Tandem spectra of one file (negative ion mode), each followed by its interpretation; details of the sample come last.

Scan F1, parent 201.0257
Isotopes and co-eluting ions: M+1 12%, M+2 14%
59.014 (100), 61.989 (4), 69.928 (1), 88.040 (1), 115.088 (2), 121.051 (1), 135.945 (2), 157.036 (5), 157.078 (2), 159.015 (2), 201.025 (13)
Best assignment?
Formula candidates: C5H13O4S2- (49% of fragment height). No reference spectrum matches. Retention time: 5.0 min. CE 77.

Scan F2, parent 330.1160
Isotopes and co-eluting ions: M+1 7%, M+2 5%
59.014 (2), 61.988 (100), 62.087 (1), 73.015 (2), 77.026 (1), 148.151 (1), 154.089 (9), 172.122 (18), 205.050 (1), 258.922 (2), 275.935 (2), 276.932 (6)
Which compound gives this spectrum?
Formula candidates: C18H20NO3S- (38% of fragment height). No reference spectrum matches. Retention time: 5.0 min. CE 77.

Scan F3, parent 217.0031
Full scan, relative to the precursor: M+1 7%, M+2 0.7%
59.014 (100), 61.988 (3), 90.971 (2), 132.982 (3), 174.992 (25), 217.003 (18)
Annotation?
Precursor loses C2H2O to 174.992. Small ions: 59.014 C2H3O2-. Formula candidates: C4H11O6P2- (50% of fragment height). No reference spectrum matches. Retention time: 4.9 min. CE 77.

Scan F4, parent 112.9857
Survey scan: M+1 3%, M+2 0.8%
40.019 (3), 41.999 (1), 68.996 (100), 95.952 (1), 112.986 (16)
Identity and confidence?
Likely Trifluoroacetic acid, O=C(O)C(F)(F)F (C2HF3O2, [M-H]-). Retention time: 5.0 min. CE 77.
Chance of each structure for C2HF3O2 [M-H]-: Trifluoroacetic acid, O=C(O)C(F)(F)F 0.82; something else 0.18
Assigned peaks: 112.986 C2F3O2- (precursor); 68.996 CF3- (CO2 lost)

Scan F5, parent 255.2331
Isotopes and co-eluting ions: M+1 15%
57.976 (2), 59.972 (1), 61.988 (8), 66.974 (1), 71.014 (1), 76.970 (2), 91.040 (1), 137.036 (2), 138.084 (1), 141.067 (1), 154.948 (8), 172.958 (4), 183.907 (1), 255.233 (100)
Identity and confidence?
Ion formula C16H31O2-; adduct and structure open. Retention time: 4.9 min. CE 77.

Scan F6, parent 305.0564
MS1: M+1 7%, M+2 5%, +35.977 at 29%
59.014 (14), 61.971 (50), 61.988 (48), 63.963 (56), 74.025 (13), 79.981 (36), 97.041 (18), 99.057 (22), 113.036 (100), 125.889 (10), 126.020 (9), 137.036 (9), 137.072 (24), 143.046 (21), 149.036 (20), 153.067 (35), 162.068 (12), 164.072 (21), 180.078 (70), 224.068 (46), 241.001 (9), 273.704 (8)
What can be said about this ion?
Ion formula probably C9H13N4O6S-. Retention time: 4.9 min. CE 77.
Assigned peaks: 224.068 C9H10N3O4- (H3NO2S lost); 180.078 C8H10N3O2-; 162.068 C8H8N3O-; 153.067 C7H9N2O2-; 149.036 C7H5N2O2-; 143.046 C5H7N2O3-; 137.072 C7H9N2O-; 137.036 C6H5N2O2-; 126.020 C5H4NO3-; 113.036 C4H5N2O2-; 99.057 C4H7N2O-; 97.041 C4H5N2O-; 74.025 C2H4NO2-; 59.014 C2H3O2-

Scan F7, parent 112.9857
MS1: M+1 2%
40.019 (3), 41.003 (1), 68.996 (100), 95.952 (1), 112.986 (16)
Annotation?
Likely Trifluoroacetic acid, O=C(O)C(F)(F)F (C2HF3O2, [M-H]-). Retention time: 4.9 min. CE 77.
Chance of each structure for C2HF3O2 [M-H]-: Trifluoroacetic acid, O=C(O)C(F)(F)F 0.82; something else 0.18
Assigned peaks: 112.986 C2F3O2- (precursor); 68.996 CF3- (CO2 lost)

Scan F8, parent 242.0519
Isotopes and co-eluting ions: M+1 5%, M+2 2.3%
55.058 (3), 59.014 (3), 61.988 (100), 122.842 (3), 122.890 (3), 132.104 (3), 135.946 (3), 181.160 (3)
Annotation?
Ion formula probably C6H12NO9-. Retention time: 5.0 min. CE 77.

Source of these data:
Organism or sample type: Mus musculus
Mass spectrometer: Thermo orbitrap exploris 240
Time: 2 h
Material: differentiated brown adipocytes
Genotype: MBC knockout
Treatment: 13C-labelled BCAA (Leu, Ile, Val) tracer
Sample: chromatography: HILIC; ACQUITY UPLC BEH Amide (100 × 2.1mm, 1.7um); Cell
Dataset: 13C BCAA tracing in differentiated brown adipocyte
